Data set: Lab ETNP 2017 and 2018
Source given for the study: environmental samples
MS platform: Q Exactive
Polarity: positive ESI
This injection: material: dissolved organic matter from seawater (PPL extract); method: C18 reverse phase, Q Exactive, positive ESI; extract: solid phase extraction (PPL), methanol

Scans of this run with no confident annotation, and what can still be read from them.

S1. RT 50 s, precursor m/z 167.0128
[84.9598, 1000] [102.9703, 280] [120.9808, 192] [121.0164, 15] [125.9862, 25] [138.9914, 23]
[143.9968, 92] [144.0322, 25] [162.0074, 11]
Likely inorganic or metal-containing ion. (p = 0.80)

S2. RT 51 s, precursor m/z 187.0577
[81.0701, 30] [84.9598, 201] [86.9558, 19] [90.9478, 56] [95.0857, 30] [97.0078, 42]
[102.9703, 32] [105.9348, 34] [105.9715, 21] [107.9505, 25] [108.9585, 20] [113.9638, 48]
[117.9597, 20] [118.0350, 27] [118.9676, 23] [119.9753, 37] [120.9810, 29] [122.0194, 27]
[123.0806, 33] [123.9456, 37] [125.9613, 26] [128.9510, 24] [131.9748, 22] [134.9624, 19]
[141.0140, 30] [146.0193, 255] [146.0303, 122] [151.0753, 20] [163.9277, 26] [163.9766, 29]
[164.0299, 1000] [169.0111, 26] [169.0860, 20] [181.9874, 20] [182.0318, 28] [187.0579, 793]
Best ion formula, uncertain: C6H12NaO5+. This scan alone may not settle the call. Much of the strong signal is not assigned to this ion.

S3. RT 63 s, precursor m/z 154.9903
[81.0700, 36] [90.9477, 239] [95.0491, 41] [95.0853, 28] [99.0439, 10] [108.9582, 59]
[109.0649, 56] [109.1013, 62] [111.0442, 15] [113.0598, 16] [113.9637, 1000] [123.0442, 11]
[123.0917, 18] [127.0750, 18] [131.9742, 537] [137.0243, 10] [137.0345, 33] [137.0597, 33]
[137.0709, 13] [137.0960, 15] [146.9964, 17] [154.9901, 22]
Reads as iron adduct ion (FeC4H7N2O+). (p = 0.92)

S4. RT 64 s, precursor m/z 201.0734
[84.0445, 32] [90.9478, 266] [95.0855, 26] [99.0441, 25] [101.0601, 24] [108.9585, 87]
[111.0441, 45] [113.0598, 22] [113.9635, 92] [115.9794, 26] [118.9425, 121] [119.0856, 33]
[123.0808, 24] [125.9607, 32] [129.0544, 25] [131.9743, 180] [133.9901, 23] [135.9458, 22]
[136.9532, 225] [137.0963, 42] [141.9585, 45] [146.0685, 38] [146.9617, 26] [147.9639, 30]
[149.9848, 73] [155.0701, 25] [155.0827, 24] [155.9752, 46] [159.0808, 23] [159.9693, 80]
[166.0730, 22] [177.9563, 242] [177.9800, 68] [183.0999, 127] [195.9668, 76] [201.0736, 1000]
Best ion formula, uncertain: C7H14NaO5+. This spectrum alone may not be enough to confirm it. Much of the strong signal is not assigned to this ion.

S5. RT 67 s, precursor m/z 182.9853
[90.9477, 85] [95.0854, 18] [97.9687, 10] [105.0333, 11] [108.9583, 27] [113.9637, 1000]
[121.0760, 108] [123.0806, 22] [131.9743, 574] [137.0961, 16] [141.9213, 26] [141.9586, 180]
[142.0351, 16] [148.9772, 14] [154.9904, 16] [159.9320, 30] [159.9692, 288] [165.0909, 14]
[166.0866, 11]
Likely inorganic or metal-containing ion. (p = 0.80)

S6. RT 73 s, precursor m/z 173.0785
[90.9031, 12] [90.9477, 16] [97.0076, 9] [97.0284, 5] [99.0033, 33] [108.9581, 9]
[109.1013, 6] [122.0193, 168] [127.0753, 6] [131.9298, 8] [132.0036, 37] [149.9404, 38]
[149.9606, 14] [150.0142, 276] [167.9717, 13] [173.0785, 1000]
Best ion formula, uncertain: C6H14NaO4+. This scan alone may not settle the call.

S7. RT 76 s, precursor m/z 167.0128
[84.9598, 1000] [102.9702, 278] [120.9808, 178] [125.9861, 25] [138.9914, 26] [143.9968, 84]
Likely inorganic or metal-containing ion. (p = 0.80)

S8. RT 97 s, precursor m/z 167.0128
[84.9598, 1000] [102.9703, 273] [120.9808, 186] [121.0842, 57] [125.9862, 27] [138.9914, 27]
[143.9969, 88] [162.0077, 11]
Likely inorganic or metal-containing ion. (p = 0.80)
